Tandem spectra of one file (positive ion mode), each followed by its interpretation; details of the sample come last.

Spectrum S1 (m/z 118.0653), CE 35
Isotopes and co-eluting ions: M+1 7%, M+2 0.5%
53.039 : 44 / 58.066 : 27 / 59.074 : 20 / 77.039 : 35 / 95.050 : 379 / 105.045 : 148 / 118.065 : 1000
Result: Ion formula probably C8H8N+. tR 2 s.

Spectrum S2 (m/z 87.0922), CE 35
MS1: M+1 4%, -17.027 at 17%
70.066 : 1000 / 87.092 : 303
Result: C4H11N2+; most likely C4H10N2 as [M+H]+. No structure assigned. tR 3 s.
Annotated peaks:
- m/z 87.092 C4H11N2+ precursor
- m/z 70.066 C4H8N+ loss of NH3
Chance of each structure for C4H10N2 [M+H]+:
- 2-methylprop-1-ene-1,1-diamine, CC(C)=C(N)N 11%
- 1-imino-2-methylpropan-2-amine, CC(C)(N)C=N 4%
- but-3-ene-1,1-diamine, C=CCC(N)N 4%
- 2-(methylideneamino)propan-2-amine, C=NC(C)(C)N 4%
- pyrrolidin-3-amine, NC1CCNC1 3%
- other 74%

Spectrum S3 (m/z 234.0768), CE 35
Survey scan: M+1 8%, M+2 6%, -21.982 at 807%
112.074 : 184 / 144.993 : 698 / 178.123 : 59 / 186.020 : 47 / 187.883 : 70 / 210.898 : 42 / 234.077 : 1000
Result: [M+Na]+ of C7H17NO4S; best candidate, uncertain: C[N+](C)(CCO)CCCS(=O)(=O)[O-]. tR 4 s.
Annotated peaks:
- m/z 234.077 C7H17NNaO4S+ precursor
- m/z 144.993 C3H6NaO3S+ loss of C4H11NO
- m/z 112.074 C4H11NNaO+ loss of C3H6O3S
Chance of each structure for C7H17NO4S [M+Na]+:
- C[N+](C)(CCO)CCCS(=O)(=O)[O-] 54%
- other 46%

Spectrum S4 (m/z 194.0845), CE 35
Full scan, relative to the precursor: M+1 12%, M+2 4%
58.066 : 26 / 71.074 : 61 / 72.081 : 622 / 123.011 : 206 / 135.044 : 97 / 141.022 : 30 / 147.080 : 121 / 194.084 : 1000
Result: Ion formula probably C7H16NO3S+. tR 4 s.
Annotated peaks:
- m/z 194.084 C7H16NO3S+ precursor
- m/z 123.011 C3H7O3S+ loss of C4H9N
- m/z 72.081 C4H10N+ loss of C3H6O3S
- m/z 58.066 C3H8N+ loss of C4H8O3S

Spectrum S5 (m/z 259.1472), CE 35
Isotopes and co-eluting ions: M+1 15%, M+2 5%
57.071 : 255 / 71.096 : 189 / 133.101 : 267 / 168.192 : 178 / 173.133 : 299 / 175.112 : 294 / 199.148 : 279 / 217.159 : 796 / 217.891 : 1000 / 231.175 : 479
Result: Small ions: 133.101 C10H13+. tR 6 s.

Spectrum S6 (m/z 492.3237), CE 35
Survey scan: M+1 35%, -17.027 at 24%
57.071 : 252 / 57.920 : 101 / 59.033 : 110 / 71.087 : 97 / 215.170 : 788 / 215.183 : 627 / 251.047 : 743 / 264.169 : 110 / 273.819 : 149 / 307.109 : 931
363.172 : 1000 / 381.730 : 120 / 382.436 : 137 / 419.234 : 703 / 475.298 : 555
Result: Composition C28H47NO4P+; not identified further. A better scan would help confirm this. tR 9 s.

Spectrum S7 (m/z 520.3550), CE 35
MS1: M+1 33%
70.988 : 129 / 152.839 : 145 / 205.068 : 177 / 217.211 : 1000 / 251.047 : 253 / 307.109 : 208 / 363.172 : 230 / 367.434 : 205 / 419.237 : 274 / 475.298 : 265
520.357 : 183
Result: Ion formula probably C30H51NO4P+. A better scan would help confirm this. tR 10 s.

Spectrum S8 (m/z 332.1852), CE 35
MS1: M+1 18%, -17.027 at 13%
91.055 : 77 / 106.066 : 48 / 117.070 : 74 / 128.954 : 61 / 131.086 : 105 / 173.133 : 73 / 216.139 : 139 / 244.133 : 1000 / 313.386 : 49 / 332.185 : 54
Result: Ion formula probably C19H26NO4+. tR 11 s.
Annotated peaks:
- m/z 332.185 C19H26NO4+ precursor
- m/z 244.133 C15H18NO2+ loss of C4H8O2
- m/z 216.139 C14H18NO+ loss of C5H8O3
- m/z 173.133 C13H17+ loss of C6H9NO4
- m/z 131.086 C10H11+
- m/z 117.070 C9H9+
- m/z 106.066 C7H8N+
- m/z 91.055 C7H7+

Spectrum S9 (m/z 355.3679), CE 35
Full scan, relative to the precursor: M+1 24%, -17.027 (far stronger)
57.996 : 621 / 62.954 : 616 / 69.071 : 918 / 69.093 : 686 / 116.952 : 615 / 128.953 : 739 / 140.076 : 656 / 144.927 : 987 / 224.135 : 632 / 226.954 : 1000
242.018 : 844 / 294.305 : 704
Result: Composition C22H47N2O+; not identified further. Another ion of the same compound would help confirm this. Much of the strong signal is not assigned to this ion. tR 11 s.

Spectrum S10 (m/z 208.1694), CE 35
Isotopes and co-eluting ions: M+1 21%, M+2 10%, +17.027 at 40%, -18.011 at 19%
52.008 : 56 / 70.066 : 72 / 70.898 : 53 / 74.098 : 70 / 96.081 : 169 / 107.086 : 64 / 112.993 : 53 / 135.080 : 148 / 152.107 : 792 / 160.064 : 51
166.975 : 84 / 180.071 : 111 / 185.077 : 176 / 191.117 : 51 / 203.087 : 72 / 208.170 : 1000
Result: Composition C13H22NO+; not identified further. A better scan would help confirm this. tR 12 s.
Annotated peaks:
- m/z 208.170 C13H22NO+ precursor
- m/z 152.107 C9H14NO+ loss of C4H8
- m/z 135.080 C9H11O+ loss of C4H11N
- m/z 107.086 C8H11+ loss of C5H11NO
- m/z 96.081 C6H10N+ loss of C7H12O
- m/z 74.098 C4H12N+ loss of C9H10O
- m/z 70.066 C4H8N+ loss of C9H14O

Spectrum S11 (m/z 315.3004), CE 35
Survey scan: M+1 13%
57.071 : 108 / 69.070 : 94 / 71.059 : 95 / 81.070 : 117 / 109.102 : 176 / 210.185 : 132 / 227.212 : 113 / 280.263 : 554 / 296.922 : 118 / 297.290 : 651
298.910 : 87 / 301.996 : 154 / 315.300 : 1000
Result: Composition C18H39N2O2+; not identified further. tR 12 s.

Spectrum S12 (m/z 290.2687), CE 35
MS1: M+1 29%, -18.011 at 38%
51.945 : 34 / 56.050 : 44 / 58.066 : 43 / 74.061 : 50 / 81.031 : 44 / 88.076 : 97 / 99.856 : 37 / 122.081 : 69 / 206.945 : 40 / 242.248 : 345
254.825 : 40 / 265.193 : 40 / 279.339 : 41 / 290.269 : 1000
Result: C16H36NO3+; most likely C16H35NO3 as [M+H]+. No structure assigned. tR 12 s.
Annotated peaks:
- m/z 290.269 C16H36NO3+ precursor
- m/z 242.248 C15H32NO+ loss of CH4O2
- m/z 122.081 C4H12NO3+ loss of C12H24
- m/z 88.076 C4H10NO+
- m/z 74.061 C3H8NO+
- m/z 58.066 C3H8N+
- m/z 56.050 C3H6N+
Chance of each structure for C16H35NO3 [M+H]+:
- N,N-bis(2-hydroxyethyl)dodecan-1-amine oxide, CCCCCCCCCCCC[N+]([O-])(CCO)CCO 35%
- other 65%

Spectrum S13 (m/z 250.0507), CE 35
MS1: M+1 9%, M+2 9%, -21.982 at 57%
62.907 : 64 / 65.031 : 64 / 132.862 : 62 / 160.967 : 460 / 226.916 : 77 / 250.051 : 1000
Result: Reads as inorganic or metal-containing ion. tR 14 s.

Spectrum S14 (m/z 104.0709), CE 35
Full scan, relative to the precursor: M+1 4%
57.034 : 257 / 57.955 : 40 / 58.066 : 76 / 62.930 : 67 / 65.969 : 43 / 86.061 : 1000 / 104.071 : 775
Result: Likely 3-aminoisobutanoic acid, CC(CN)C(=O)O (C4H9NO2, [M+H]+). tR 14 s.
Annotated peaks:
- m/z 104.071 C4H10NO2+ precursor
- m/z 86.061 C4H8NO+ loss of H2O
- m/z 58.066 C3H8N+ loss of CH2O2
- m/z 57.034 C3H5O+ loss of CH5NO
Chance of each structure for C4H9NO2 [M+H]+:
- 3-aminoisobutanoic acid, CC(CN)C(=O)O 80%
- other 20%

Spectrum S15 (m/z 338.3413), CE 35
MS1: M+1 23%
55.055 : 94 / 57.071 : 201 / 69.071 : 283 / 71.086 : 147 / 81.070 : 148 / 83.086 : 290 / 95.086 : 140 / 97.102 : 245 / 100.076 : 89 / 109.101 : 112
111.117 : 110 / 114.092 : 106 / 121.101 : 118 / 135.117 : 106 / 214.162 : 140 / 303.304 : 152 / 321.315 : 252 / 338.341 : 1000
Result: Likely the lipid FA 22:1 amide (C22H43NO, [M+H]+). tR 15 s.
Annotated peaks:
- m/z 338.341 C22H44NO+ precursor
- m/z 135.117 C10H15+
- m/z 121.101 C9H13+
- m/z 114.092 C6H12NO+
- m/z 111.117 C8H15+
- m/z 109.101 C8H13+
- m/z 100.076 C5H10NO+
- m/z 97.102 C7H13+
- m/z 95.086 C7H11+
- m/z 83.086 C6H11+
- m/z 81.070 C6H9+
- m/z 71.086 C5H11+
- m/z 69.071 C5H9+
- m/z 57.071 C4H9+
- m/z 55.055 C4H7+

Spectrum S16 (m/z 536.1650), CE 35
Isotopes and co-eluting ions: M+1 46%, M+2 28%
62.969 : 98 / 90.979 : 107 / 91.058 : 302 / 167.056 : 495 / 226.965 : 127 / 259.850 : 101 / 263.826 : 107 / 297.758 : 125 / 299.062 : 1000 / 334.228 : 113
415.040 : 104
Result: Reads as siloxane background ion. tR 15 s.

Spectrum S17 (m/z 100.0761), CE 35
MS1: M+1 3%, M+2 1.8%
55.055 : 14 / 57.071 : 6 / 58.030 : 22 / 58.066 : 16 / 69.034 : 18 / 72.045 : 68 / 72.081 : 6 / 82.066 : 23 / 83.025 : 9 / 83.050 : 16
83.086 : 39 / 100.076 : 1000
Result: C5H10NO+; most likely C5H9NO as [M+H]+. No structure assigned. tR 17 s.
Annotated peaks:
- m/z 100.076 C5H10NO+ precursor
- m/z 83.050 C5H7O+ loss of NH3
- m/z 82.066 C5H8N+ loss of H2O
- m/z 72.081 C4H10N+ loss of CO
- m/z 72.045 C3H6NO+ loss of C2H4
- m/z 69.034 C4H5O+ loss of CH5N
- m/z 58.066 C3H8N+ loss of C2H2O
- m/z 58.030 C2H4NO+ loss of C3H6
- m/z 57.071 C4H9+ loss of HNCO
- m/z 55.055 C4H7+ loss of CH3NO
Chance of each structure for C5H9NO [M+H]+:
- Butyl isocyanate, CCCCN=C=O 17%
- 4-ethylazetidin-2-one, CCC1CC(=O)N1 7%
- other 76%

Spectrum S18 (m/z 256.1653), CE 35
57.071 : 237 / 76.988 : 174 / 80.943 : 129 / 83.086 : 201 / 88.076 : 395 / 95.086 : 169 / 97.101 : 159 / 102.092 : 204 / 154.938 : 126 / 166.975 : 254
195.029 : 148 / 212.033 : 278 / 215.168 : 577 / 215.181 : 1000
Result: Ion formula probably C12H22N3O3+. A better scan would help confirm this. The spectrum may be mixed. tR 22 s.

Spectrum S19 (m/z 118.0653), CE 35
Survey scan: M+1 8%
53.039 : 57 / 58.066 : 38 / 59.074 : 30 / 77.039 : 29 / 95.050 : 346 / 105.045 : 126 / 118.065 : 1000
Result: Ion formula probably C8H8N+. tR 25 s.

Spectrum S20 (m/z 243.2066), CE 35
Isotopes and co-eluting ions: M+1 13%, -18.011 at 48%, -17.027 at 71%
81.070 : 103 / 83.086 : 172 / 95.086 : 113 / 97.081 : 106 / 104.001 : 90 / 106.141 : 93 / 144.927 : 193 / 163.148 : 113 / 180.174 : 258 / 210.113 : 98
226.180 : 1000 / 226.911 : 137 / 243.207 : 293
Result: Ion formula probably C13H27N2O2+. A better scan would help confirm this. tR 26 s.

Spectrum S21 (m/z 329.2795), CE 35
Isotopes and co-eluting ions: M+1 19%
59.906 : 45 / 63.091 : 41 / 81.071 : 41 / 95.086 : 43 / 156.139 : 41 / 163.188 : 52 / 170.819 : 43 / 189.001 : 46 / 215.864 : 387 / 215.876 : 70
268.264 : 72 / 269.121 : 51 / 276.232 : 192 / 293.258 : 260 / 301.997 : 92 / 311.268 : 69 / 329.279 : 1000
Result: Composition C18H37N2O3+; not identified further. A better scan would help confirm this. tR 27 s.

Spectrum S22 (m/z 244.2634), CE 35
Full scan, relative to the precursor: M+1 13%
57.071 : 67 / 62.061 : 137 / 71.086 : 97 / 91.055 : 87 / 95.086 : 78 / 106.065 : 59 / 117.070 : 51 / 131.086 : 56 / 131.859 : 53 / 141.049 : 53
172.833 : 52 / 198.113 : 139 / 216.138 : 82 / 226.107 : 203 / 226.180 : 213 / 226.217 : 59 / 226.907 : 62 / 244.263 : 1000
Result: C15H34NO+; most likely C15H33NO as [M+H]+. No structure assigned. tR 29 s.

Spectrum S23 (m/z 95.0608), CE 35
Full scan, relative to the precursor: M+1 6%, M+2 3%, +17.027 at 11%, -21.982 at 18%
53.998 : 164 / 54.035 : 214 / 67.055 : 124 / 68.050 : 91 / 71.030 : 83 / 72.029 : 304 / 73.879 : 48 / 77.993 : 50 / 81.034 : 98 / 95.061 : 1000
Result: Neutral losses: HCN to 68.050. Small ions: 68.050 C4H6N+, 67.055 C5H7+. tR 30 s.

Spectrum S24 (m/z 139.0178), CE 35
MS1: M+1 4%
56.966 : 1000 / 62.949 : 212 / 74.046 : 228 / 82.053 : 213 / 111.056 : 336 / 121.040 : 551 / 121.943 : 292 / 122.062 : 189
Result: Likely calcium adduct ion: CaC4H7N2O+. A better scan would help confirm this. tR 30 s.

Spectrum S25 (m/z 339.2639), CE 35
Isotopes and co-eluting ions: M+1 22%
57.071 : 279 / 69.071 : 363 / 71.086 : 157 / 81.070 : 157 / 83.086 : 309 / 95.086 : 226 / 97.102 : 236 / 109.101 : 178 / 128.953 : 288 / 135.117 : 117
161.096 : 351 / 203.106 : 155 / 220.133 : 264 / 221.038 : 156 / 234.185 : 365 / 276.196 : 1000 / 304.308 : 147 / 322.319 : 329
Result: Small ions: 135.117 C10H15+, 109.101 C8H13+, 97.102 C7H13+, 95.086 C7H11+, 83.086 C6H11+, 81.070 C6H9+, 71.086 C5H11+, 69.071 C5H9+. tR 33 s.

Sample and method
MS platform: Q Exactive
Study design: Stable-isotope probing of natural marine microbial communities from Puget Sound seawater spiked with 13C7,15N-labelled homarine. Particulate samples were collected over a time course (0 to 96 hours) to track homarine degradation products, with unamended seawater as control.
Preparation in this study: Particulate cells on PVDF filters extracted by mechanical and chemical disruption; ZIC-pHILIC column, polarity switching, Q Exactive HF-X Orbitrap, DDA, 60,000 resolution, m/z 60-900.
Method: HILIC positive mode DDA
Run type: standard
Material: standard mix of compounds in water
Sample metadata: sample source: Standards
Project: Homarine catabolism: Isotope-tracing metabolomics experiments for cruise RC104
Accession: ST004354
